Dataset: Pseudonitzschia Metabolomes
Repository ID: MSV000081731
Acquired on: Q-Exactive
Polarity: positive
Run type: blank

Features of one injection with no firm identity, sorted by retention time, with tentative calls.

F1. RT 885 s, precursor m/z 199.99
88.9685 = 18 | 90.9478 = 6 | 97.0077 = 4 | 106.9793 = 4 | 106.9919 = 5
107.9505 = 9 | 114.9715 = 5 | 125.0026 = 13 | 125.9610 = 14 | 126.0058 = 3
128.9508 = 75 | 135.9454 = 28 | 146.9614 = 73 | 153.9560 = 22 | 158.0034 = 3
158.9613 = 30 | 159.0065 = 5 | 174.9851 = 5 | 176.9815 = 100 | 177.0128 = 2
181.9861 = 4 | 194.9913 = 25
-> Reads as inorganic or metal-containing ion.

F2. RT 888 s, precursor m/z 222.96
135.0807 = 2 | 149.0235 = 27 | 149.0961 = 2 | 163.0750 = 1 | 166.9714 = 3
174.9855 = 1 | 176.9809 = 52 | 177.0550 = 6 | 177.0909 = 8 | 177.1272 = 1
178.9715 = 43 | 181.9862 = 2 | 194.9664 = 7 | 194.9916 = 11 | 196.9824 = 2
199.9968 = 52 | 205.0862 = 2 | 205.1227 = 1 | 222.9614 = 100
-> Reads as inorganic or metal-containing ion. A better scan would help confirm this.

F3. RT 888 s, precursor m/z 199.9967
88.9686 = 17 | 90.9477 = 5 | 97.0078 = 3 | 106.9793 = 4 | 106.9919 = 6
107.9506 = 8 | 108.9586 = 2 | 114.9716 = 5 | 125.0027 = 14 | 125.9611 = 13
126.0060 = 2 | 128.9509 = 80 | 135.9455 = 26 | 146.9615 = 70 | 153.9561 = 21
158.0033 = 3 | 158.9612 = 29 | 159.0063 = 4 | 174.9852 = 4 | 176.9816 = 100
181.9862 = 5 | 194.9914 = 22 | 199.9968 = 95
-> Reads as inorganic or metal-containing ion.

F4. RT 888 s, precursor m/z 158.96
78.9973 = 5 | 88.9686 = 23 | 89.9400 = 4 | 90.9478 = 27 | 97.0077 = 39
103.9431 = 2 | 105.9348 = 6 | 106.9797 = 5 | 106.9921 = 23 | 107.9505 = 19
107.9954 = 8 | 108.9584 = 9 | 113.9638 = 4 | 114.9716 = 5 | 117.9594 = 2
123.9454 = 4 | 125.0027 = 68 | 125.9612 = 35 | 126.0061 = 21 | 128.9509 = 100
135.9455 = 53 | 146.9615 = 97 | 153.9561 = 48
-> Reads as inorganic or metal-containing ion.

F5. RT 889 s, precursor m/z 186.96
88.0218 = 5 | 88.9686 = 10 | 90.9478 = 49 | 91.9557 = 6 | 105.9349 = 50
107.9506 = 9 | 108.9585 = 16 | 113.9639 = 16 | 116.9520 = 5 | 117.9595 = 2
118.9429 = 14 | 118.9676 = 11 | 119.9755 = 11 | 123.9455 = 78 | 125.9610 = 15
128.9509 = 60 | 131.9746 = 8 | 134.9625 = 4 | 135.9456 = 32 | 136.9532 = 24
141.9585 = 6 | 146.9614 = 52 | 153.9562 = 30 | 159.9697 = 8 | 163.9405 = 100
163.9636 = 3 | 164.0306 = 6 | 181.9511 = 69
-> Reads as inorganic or metal-containing ion.

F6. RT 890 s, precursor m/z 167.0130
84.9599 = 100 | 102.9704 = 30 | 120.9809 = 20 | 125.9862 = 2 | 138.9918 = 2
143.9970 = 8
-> Reads as inorganic or metal-containing ion.

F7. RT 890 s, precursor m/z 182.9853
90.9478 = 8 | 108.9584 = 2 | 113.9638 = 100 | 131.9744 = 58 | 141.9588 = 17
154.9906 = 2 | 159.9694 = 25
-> Reads as inorganic or metal-containing ion.

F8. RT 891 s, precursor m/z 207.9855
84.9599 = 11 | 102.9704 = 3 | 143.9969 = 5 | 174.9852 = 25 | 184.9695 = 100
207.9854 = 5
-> Reads as inorganic or metal-containing ion.

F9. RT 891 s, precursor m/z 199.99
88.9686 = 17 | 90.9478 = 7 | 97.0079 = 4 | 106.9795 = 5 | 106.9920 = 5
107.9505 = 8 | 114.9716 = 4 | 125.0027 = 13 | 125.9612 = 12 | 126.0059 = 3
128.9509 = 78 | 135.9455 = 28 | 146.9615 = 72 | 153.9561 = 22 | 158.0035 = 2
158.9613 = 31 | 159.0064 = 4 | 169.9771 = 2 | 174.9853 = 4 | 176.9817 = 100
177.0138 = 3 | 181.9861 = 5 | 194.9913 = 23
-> Reads as inorganic or metal-containing ion.

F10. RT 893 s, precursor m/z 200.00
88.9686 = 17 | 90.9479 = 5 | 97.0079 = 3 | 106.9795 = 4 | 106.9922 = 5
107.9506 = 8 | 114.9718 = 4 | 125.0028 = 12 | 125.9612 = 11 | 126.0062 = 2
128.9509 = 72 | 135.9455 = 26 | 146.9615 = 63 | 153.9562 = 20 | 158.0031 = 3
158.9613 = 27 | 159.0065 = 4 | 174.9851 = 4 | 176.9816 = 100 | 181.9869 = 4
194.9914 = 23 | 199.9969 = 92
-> Reads as inorganic or metal-containing ion.

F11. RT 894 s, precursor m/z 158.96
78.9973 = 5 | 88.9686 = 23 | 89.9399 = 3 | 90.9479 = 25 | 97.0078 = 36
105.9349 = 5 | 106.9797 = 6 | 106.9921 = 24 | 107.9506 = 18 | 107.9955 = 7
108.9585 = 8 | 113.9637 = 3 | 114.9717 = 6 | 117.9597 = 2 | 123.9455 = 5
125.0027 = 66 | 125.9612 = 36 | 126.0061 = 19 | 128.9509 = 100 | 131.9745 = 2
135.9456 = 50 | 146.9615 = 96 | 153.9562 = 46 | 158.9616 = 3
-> Reads as inorganic or metal-containing ion.

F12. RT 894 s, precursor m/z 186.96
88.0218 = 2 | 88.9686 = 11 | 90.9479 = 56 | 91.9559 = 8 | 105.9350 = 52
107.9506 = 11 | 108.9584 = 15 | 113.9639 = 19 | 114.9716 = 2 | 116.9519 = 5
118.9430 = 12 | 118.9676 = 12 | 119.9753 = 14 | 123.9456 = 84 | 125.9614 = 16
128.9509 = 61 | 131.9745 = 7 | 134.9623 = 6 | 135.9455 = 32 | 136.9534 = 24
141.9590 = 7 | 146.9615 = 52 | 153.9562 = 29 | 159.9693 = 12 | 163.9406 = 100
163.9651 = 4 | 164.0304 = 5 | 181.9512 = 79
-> Reads as inorganic or metal-containing ion.

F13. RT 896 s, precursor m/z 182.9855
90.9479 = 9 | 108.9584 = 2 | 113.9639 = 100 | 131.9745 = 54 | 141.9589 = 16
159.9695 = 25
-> Reads as inorganic or metal-containing ion.

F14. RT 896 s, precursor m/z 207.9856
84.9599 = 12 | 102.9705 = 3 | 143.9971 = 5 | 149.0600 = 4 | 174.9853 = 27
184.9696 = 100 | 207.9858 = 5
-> Reads as inorganic or metal-containing ion.

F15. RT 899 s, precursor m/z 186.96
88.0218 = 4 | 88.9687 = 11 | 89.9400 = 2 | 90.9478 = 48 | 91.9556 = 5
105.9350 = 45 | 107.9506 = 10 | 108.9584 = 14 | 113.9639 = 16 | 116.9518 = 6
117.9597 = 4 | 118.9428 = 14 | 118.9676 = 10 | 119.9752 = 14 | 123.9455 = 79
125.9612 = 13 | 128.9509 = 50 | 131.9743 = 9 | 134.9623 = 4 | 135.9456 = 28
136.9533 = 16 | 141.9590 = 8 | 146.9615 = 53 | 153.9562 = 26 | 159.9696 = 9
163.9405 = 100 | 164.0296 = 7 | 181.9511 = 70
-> Reads as inorganic or metal-containing ion.

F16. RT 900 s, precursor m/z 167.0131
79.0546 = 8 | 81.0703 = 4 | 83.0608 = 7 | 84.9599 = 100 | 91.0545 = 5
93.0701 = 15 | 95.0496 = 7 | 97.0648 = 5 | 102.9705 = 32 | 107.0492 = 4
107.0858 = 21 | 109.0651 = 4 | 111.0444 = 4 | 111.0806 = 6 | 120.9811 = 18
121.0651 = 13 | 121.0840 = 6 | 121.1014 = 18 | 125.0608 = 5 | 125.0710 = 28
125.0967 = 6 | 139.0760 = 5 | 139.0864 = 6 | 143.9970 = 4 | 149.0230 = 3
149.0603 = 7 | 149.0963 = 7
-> Reads as inorganic or metal-containing ion. A better scan would help confirm this.
